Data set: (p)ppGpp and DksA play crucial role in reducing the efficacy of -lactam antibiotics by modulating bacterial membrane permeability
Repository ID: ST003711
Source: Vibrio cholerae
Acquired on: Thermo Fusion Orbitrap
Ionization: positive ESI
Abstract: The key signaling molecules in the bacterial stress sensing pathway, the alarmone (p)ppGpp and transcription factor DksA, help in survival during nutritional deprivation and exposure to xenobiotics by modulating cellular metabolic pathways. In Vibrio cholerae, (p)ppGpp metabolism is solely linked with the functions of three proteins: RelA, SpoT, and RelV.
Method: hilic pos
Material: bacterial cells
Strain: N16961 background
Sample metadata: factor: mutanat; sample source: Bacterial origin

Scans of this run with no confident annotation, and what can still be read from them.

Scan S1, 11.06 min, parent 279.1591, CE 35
149.0239(999) <C8H5O3+ (C8H18O lost)>,
59.0495(383) <C3H7O+>,
103.0759(233) <C5H11O2+ (C11H12O2 lost)>,
57.0703(213) <C4H9+>,
219.0576(114),
71.0860(87) <C5H11+>,
85.1016(87) <C6H13+ (C10H10O4 lost)>,
201.0469(58),
60.0528(56),
104.0790(44),
121.0288(43) <C7H5O2+ (C9H18O2 lost)>,
121.0862(32),
72.0892(24),
58.0735(23),
88.0301(20),
90.0215(19),
61.0713(16)
-> Ion C16H23O4+, likely [M+H]+ of C16H22O4; structure open. Likely class: Benzene and substituted derivatives. The spectrum may be mixed.
Candidates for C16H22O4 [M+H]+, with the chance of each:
  30% Dibutyl phthalate, CCCCOC(=O)c1ccccc1C(=O)OCCCC
  8% Diisobutyl phthalate, CC(C)COC(=O)c1ccccc1C(=O)OCC(C)C
  6% Octyl hydrogen phthalate, CCCCCCCCOC(=O)c1ccccc1C(=O)O
  56% not listed

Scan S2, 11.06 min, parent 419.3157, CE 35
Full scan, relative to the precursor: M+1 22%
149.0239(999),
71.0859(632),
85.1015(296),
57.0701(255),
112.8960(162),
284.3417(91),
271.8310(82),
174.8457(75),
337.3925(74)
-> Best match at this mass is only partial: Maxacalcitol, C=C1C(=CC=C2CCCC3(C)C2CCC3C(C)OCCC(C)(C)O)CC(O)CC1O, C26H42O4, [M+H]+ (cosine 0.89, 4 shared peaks). Tentative formulas, best first: C26H43O4+, score 0.78. If C26H43O4+: peaks explained: 149.0239 C8H5O3+, 85.1015 C6H13+, 71.0859 C5H11+, 57.0701 C4H9+.

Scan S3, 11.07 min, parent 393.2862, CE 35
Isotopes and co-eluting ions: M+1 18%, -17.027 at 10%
376.2611(999) <C21H34N3O3+ (NH3 lost)>,
112.8961(97),
302.1871(58),
57.0702(54) <C4H9+>,
370.7794(44),
176.8757(43),
209.1290(43) <C11H17N2O2+ (C10H20N2O lost)>,
164.1819(42),
115.8772(38),
126.8901(37)
-> Tentative composition C21H37N4O3+. This scan alone may not settle the call.

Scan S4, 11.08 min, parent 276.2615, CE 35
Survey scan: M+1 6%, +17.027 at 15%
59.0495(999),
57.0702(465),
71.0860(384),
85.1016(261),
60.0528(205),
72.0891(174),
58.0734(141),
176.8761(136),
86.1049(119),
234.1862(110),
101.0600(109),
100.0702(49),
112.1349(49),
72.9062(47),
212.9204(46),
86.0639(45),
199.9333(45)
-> Ion C16H35O3+, likely [M+H]+ of C16H34O3; structure open. The selected precursor is its M+1 isotope peak.

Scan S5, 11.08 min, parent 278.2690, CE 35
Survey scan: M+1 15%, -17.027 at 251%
59.0495(999) <C3H7O+>,
103.0759(614) <C5H11O2+ (C10H25NO lost)>,
71.0860(340) <C5H11+>,
57.0703(324) <C4H9+>,
85.1017(242) <C6H13+ (C9H23NO3 lost)>,
121.0865(122) <C5H13O3+ (C10H23N lost)>,
149.0236(80),
219.0579(31),
201.0474(24),
86.9677(18),
224.9828(17),
80.9211(17),
105.9273(16),
86.1185(15),
79.0941(14)
-> [M+NH4]+ of C15H32O3; a weak lead is 1-[2-(2-methoxyethoxy)ethoxy]decane, CCCCCCCCCCOCCOCCOC or something close to it. Likely class: Organooxygen compounds.
Candidates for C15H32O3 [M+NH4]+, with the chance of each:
  52% 1-[2-(2-methoxyethoxy)ethoxy]decane, CCCCCCCCCCOCCOCCOC
  4% 2-(1-decoxypropan-2-yloxy)ethanol, CCCCCCCCCCOCC(C)OCCO
  44% not listed

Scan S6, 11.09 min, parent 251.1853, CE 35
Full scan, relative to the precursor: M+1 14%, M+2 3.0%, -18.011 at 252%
59.0495(999) <C3H7O+ (C9H20O4 lost)>,
176.8757(177),
57.0337(135) <C3H5O+ (C9H22O4 lost)>,
112.8959(63),
118.9705(52),
200.9489(52),
120.9990(51)
-> [M+H]+ of C12H26O5; best candidate, uncertain: Tetrapropylene glycol, CC(O)COC(C)COC(C)COC(C)CO. Likely class: Organooxygen compounds.
Candidates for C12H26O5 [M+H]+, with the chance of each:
  52% Tetrapropylene glycol, CC(O)COC(C)COC(C)COC(C)CO
  6% CC(O)COC(C)COCC(C)OCC(C)O
  5% 1-[2-[2-(2-hydroxypropoxy)propoxy]propoxy]propan-2-ol, CC(O)COCC(C)OCC(C)OCC(C)O
  5% CC(O)COCC(C)OC(C)COCC(C)O
  5% 3-[3-[3-(3-hydroxypropoxy)propoxy]propoxy]propan-1-ol, OCCCOCCCOCCCOCCCO
  27% not listed

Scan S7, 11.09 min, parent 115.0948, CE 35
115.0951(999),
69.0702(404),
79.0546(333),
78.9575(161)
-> Composition C6H12NO+; not identified further. The selected precursor is its M+1 isotope peak. The spectrum may be mixed.

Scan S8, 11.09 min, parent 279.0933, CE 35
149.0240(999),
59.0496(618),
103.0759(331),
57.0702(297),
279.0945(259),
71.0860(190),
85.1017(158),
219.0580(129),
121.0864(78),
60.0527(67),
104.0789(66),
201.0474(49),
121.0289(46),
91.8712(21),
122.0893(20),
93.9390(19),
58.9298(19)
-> Tentative composition C18H16OP+. The spectrum may be mixed.

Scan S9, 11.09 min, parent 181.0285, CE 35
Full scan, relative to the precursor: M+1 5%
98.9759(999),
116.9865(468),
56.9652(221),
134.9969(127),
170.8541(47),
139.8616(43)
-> Reads as inorganic or metal-containing ion.

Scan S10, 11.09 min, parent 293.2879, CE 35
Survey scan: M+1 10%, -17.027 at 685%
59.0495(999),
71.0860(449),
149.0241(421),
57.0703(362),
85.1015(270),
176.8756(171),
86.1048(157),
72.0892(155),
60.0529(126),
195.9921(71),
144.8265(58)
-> Ion C16H38NO3+, likely [M+NH4]+ of C16H34O3; structure open. The selected precursor is its M+1 isotope peak.

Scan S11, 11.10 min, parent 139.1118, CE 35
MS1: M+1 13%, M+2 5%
69.0338(999) <C4H5O+ (C5H10 lost)>,
139.1121(649) <C9H15O+ (precursor)>,
97.0654(229) <C6H9O+ (C3H6 lost)>,
60.0458(221)
-> Ion C9H15O+, likely [M+H]+ of C9H14O; structure open.
Candidates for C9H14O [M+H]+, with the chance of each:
  42% Isophorone, CC1=CC(=O)CC(C)(C)C1
  4% 6-methylideneoct-1-en-4-one, C=CCC(=O)CC(=C)CC
  54% not listed

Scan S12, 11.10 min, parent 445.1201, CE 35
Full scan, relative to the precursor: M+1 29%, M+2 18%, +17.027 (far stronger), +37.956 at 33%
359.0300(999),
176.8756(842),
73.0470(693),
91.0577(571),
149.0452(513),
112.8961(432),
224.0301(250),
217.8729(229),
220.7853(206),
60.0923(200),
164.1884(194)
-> Reads as siloxane background ion.

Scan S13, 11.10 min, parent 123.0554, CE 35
123.0558(999) <C6H7N2O+ (precursor)>,
80.0498(522) <C5H6N+ (HNCO lost)>,
111.1331(156),
58.8920(134),
58.8900(128)
-> Ion C6H7N2O+, likely [M+H]+ of C6H6N2O; structure open.
Candidates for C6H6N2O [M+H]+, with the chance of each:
  48% Nicotinamide, NC(=O)c1cccnc1
  18% Isonicotinamide, NC(=O)c1ccncc1
  16% 4H-pyrrolo[1,2-e][1,2,5]oxadiazine, C1=NOc2cccn2C1
  18% not listed

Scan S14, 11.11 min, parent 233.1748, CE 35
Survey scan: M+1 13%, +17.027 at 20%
57.0339(999) <C3H5O+ (C9H20O3 lost)>,
59.0495(350) <C3H7O+ (C9H18O3 lost)>,
176.8763(91),
115.0979(76),
224.7505(73),
134.8590(71),
117.8693(70),
194.8289(69),
105.8837(68),
118.8378(67),
74.9259(67),
144.1099(65),
59.0508(64),
76.8759(64),
95.0158(63)
-> Composition C12H25O4+; not identified further. This scan alone may not settle the call.

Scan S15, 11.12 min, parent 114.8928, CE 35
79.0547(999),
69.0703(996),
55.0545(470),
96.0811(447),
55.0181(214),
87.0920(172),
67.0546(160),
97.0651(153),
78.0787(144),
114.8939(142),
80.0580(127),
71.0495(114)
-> Unknown. The spectrum may be mixed.

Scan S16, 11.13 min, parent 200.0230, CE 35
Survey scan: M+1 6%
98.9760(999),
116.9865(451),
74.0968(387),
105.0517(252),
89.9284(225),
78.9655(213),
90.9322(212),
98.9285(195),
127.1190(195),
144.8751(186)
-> Reads as inorganic or metal-containing ion.

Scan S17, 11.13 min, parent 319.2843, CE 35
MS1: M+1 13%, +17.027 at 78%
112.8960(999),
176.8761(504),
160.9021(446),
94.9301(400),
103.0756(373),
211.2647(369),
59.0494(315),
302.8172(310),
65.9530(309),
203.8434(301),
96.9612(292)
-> Tentative composition C18H39O4+. This ion alone may not settle the call. Some main peaks are unassigned, so the spectrum may be mixed.

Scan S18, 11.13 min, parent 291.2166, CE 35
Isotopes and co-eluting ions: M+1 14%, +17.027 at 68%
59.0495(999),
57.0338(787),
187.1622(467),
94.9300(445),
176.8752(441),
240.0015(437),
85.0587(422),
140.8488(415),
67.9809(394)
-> Tentative composition C15H31O5+. Some main peaks are unassigned, so the spectrum may be mixed.

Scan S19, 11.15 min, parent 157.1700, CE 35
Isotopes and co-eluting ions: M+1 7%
58.0655(999) <C3H8N+ (C6H13N lost)>,
157.1706(345) <C9H21N2+ (precursor)>,
140.1439(316) <C9H18N+ (NH3 lost)>,
133.9268(52)
-> Ion C9H21N2+, likely [M+H]+ of C9H20N2; structure open.

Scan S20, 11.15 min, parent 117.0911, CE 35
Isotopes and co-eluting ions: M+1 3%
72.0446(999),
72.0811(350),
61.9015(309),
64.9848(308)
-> Ion C6H13O2+, likely [M+H]+ of C6H12O2; structure open. Some main peaks are unassigned, so the spectrum may be mixed.

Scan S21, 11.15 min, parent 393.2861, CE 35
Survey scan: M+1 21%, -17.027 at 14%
376.2612(999) <C21H34N3O3+ (NH3 lost)>,
112.8962(110),
302.1880(84),
176.8759(50),
63.9799(43),
60.9723(36),
148.8202(34),
210.7578(33)
-> Tentative composition C21H37N4O3+. This scan alone may not settle the call.

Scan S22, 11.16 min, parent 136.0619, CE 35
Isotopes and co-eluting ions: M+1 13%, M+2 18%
136.0623(999) <C5H6N5+ (precursor)>,
119.0356(274) <C5H3N4+ (NH3 lost)>,
72.0394(164)
-> Composition C5H6N5+; not identified further. This scan alone may not settle the call.
